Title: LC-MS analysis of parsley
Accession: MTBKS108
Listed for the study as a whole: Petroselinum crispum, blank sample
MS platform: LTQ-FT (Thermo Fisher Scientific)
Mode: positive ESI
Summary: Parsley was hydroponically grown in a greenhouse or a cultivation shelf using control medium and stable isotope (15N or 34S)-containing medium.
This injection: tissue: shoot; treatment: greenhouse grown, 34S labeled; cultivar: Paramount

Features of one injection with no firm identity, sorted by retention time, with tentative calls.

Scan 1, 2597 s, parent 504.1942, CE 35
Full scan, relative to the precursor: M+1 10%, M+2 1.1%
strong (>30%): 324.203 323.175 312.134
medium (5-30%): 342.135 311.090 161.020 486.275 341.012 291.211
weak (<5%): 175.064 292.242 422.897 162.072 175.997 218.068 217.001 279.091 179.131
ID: Tentative composition C26H31O10+. What was isolated is the M+1 isotope of that ion.

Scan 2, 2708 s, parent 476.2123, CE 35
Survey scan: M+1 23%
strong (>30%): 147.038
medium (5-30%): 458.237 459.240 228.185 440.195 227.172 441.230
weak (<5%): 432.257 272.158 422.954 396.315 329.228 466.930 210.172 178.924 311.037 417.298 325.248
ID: Tentative composition C21H34NO11+. This scan alone may not settle the call.

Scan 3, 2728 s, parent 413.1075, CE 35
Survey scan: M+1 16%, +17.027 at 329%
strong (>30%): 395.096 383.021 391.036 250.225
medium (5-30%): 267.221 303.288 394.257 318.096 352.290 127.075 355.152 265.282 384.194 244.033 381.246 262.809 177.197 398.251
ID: Neutral losses: H2O to 395.096.
